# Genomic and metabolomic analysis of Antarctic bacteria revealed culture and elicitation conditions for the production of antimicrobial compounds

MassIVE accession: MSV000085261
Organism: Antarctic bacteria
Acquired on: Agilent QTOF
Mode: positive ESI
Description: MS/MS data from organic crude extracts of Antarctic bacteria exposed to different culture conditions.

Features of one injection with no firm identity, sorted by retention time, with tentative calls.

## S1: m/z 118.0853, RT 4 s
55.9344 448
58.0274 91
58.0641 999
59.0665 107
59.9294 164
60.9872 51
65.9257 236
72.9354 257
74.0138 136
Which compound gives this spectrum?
Composition C5H12NO2+; not identified further. Some main peaks are unassigned, so the spectrum may be mixed.

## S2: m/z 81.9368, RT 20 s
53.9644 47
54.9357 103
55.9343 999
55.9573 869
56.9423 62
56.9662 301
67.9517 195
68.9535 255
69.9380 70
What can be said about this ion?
Reads as inorganic or metal-containing ion.

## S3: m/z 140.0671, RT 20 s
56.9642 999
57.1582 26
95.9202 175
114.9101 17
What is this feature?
Composition C5H11NNaO2+; not identified further. This ion alone may not settle the call. Some main peaks are unassigned, so the spectrum may be mixed.

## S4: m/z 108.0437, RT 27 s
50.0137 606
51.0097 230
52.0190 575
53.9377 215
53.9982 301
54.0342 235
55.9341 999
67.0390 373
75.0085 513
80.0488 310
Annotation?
Tentative composition C6H6NO+.
Peaks: 80.0488: C5H6N+; 54.0342: C3H4N+; 53.9982: C2NO+; 52.0190: C3H2N+

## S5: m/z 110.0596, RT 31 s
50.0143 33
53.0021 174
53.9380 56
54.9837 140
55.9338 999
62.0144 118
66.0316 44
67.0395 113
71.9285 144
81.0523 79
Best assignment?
Composition C6H8NO+; not identified further. A better scan would help confirm this. Some main peaks are unassigned, so the spectrum may be mixed.

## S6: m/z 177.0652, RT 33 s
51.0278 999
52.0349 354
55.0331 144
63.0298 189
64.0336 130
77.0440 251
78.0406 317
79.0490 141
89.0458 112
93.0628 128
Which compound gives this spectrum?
Tentative composition C9H9N2O2+. Some main peaks are unassigned, so the spectrum may be mixed.

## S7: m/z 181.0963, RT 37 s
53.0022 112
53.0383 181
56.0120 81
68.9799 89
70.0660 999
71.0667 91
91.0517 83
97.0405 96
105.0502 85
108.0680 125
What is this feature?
Tentative composition C9H13N2O2+.
Peaks: 97.0405: C4H5N2O+; 70.0660: C4H8N+; 56.0120: C2H2NO+; 53.0383: C4H5+; 53.0022: C3HO+

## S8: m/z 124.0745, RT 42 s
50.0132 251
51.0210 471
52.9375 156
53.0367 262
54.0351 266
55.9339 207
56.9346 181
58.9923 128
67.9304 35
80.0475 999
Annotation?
Composition C7H10NO+; not identified further. A better scan would help confirm this. Some main peaks are unassigned, so the spectrum may be mixed.

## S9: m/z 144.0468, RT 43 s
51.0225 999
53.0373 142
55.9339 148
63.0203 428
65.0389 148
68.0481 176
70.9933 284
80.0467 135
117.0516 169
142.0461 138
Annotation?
Tentative composition C6H10NOS+.
Peaks: 70.9933: C3H3S+; 68.0481: C4H6N+; 65.0389: C5H5+; 53.0373: C4H5+; 51.0225: C4H3+

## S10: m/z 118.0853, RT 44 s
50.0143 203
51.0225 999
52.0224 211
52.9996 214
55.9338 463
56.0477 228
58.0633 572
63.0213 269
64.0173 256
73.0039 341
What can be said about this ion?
Composition C5H12NO2+; not identified further. A better scan would help confirm this. Some main peaks are unassigned, so the spectrum may be mixed.

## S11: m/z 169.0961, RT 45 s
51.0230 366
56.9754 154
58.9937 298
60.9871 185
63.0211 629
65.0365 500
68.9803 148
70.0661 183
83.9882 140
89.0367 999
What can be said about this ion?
Likely formula C8H12N2O2 ([M+H]+, ion C8H13N2O2+).
Peaks: 89.0367: C7H5+; 70.0661: C4H8N+; 63.0211: C5H3+; 51.0230: C4H3+

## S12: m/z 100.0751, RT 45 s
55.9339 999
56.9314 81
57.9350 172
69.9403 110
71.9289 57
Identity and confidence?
Tentative composition C5H10NO+. Some main peaks are unassigned, so the spectrum may be mixed.

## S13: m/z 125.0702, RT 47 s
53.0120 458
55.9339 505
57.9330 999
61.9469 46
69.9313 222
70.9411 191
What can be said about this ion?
Tentative composition C6H9N2O+. A better scan would help confirm this. Some main peaks are unassigned, so the spectrum may be mixed.

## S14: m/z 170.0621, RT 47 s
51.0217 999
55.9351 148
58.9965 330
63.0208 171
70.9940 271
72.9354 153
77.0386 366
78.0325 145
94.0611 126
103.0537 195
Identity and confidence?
Composition C8H12NOS+; not identified further. A better scan would help confirm this.
Peaks: 103.0537: C8H7+; 78.0325: C5H4N+; 77.0386: C6H5+; 70.9940: C3H3S+; 51.0217: C4H3+

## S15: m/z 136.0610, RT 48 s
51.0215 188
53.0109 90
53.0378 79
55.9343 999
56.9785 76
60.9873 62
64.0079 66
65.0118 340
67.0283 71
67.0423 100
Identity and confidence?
Composition C5H6N5+; not identified further. Some main peaks are unassigned, so the spectrum may be mixed.

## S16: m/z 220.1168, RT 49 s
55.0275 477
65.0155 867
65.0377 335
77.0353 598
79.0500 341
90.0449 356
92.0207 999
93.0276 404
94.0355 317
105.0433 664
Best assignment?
Tentative composition C9H18NO5+. This spectrum alone may not be enough to confirm it. Some main peaks are unassigned, so the spectrum may be mixed.

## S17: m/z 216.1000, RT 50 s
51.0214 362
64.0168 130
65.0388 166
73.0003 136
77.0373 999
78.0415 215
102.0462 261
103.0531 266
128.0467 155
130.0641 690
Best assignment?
Tentative composition C13H14NO2+.
Peaks: 130.0641: C9H8N+; 103.0531: C8H7+; 77.0373: C6H5+; 65.0388: C5H5+; 64.0168: C4H2N+; 51.0214: C4H3+

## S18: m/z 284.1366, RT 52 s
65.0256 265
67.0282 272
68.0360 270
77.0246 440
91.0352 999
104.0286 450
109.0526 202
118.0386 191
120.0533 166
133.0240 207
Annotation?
Tentative composition C16H18N3O2+. A better scan would help confirm this. Some main peaks are unassigned, so the spectrum may be mixed.

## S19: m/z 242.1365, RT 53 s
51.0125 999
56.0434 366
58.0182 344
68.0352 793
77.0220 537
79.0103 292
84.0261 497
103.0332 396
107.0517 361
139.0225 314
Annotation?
Small ions: 77.0220 C2H5O3+.

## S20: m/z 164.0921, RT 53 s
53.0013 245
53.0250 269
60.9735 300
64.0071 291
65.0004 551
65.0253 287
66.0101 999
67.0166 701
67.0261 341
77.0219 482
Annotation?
Composition C7H10N5+; not identified further. A better scan would help confirm this. Some main peaks are unassigned, so the spectrum may be mixed.

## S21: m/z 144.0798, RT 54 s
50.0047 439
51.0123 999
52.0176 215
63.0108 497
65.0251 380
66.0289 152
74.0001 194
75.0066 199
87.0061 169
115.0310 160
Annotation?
Composition C10H10N+; not identified further. A better scan would help confirm this. Some main peaks are unassigned, so the spectrum may be mixed.

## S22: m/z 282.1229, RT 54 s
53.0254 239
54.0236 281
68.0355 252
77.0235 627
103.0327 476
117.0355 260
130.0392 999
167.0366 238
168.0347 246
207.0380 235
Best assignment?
Composition C16H16N3O2+; not identified further. A better scan would help confirm this. Some main peaks are unassigned, so the spectrum may be mixed.

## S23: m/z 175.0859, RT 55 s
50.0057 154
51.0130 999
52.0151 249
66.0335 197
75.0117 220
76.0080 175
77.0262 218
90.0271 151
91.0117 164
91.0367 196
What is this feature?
Tentative composition C10H11N2O+. A better scan would help confirm this. Some main peaks are unassigned, so the spectrum may be mixed.

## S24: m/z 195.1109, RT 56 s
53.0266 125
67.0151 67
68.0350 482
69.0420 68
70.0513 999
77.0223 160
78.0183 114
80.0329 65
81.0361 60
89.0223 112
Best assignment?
Tentative composition C10H15N2O2+.

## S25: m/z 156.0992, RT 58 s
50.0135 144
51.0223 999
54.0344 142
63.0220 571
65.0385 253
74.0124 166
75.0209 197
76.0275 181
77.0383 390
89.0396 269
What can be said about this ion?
No confident match or formula.

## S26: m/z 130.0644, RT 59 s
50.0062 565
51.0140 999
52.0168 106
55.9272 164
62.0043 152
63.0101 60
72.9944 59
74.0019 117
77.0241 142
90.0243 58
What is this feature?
Tentative composition C9H8N+. Some main peaks are unassigned, so the spectrum may be mixed.

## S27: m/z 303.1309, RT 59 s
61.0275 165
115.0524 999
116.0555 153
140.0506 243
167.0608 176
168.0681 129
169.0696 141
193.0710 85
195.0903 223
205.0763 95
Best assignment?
Small ions: 61.0275 C2H5O2+. Ranked ion formulas (unconfirmed): C16H19N2O4+, score 0.13.

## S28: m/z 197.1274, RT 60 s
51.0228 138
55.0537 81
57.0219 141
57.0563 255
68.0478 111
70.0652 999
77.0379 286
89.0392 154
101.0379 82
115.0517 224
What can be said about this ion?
Tentative composition C10H17N2O2+.
Peaks: 101.0379: C8H5+; 89.0392: C7H5+; 77.0379: C6H5+; 70.0652: C4H8N+; 68.0478: C4H6N+; 55.0537: C4H7+; 51.0228: C4H3+

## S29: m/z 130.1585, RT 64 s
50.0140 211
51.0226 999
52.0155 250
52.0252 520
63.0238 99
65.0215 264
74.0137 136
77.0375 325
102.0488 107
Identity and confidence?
Composition C8H20N+; not identified further. A better scan would help confirm this. Some main peaks are unassigned, so the spectrum may be mixed.

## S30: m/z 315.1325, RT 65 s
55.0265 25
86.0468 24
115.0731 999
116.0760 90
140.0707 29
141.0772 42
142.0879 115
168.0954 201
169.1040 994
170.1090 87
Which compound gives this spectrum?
Tentative composition C17H19N2O4+. A better scan would help confirm this. Some main peaks are unassigned, so the spectrum may be mixed.
